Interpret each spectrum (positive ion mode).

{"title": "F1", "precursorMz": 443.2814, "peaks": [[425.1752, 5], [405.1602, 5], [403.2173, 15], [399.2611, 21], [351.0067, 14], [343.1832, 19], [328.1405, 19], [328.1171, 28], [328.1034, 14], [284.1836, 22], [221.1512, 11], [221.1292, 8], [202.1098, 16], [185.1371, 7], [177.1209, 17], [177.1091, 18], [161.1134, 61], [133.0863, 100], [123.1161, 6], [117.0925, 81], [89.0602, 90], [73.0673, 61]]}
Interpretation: Small ions: 133.0863 C6H13O3+, 123.1161 C9H15+, 89.0602 C4H9O2+. No confident formula. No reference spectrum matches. Elutes at 827 s.

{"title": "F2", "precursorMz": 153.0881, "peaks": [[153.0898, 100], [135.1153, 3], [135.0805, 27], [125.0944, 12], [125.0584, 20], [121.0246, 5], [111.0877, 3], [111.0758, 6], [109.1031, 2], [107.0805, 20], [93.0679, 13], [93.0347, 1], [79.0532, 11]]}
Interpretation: Losses from the precursor: CO to 125.0944, C2H4 to 125.0584, C2H4O2 to 93.0679. No confident formula. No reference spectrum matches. Elutes at 822 s.

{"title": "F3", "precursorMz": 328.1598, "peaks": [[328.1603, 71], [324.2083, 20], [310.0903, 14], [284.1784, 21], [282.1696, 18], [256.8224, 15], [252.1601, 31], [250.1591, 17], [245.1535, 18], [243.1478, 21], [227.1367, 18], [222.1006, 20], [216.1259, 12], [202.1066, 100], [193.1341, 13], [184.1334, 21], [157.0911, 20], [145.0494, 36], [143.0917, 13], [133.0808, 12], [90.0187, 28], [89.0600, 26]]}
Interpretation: Small ions: 143.0917 C5H11N4O+, 89.0600 C4H9O2+. No confident formula. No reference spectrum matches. Elutes at 829 s.

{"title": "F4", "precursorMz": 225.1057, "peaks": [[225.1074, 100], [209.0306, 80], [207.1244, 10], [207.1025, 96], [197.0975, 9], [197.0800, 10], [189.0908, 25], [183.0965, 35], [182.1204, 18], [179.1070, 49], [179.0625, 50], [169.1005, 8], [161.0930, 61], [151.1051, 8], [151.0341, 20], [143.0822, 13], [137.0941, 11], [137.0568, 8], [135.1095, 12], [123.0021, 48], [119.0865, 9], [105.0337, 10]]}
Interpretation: Losses from the precursor: C2H2O to 183.0965. No confident formula. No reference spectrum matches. Elutes at 825 s.

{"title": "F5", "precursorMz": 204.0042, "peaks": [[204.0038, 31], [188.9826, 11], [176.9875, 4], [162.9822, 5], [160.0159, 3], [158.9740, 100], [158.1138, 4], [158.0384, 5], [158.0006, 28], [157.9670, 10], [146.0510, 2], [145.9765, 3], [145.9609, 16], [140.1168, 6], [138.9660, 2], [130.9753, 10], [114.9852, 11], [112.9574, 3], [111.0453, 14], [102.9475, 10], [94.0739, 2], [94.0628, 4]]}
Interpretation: Likely inorganic or metal-containing ion. Estimated probability 0.80. Elutes at 829 s.

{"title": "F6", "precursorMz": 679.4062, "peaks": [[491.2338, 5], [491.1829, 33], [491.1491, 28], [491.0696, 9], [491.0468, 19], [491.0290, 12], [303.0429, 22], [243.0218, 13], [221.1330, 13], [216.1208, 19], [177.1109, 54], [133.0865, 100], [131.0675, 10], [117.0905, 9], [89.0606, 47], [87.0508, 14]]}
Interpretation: Likely HO-PEG15-OH, OCCOCCOCCOCCOCCOCCOCCOCCOCCOCCOCCOCCOCCOCCOCCO (C30H62O16, [M+H]+). Class: Organooxygen compounds. Estimated probability 0.78. Elutes at 823 s.
Ranked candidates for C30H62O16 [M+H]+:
HO-PEG15-OH, OCCOCCOCCOCCOCCOCCOCCOCCOCCOCCOCCOCCOCCOCCOCCO 0.78
none of these 0.22
Assigned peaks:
89.0606 C4H9O2+ (piece *CCOCCO)
117.0905 C6H13O2+
133.0865 C6H13O3+ (piece *CCOCCOCCO)
177.1109 C8H17O4+ (piece *CCOCCOCCOCCO)
221.1330 C17H17+
491.2338 C19H39O14+

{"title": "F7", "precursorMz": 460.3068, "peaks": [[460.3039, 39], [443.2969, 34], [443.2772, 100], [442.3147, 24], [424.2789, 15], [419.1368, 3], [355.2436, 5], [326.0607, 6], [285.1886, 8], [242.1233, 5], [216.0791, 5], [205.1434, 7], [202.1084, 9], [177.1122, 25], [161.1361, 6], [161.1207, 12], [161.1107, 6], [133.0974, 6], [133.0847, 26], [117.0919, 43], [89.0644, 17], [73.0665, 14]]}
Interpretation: Likely formula C20H42O10 ([M+NH4]+, ion C20H46NO10+). Elutes at 828 s.

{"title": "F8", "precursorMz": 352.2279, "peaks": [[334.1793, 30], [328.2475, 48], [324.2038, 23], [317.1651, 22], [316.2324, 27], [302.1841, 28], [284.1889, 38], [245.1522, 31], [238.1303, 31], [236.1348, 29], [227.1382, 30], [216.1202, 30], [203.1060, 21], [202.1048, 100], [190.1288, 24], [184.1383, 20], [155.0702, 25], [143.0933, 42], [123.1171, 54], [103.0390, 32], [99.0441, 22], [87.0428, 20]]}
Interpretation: Small ions: 123.1171 C9H15+, 103.0390 C4H7O3+, 87.0428 C4H7O2+. No confident formula. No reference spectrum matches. Elutes at 826 s.

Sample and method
Species: Aspergillus sydowii
MS platform: TripleTOF 5600
Study design: Aspergillus sydowii was grown at optimal (1 M) and saturated (5.13 M) NaCl to study the metabolome under hypersaline stress. Culture supernatants were compared with their matching salt media controls without the fungus.
Sample: method: TripleTOF 5600+ positive, Phenyl-Hexyl nanoLC; treatment: 5.13 M NaCl; material: culture supernatant; strain: EXF-12860; time: 4 days
Title: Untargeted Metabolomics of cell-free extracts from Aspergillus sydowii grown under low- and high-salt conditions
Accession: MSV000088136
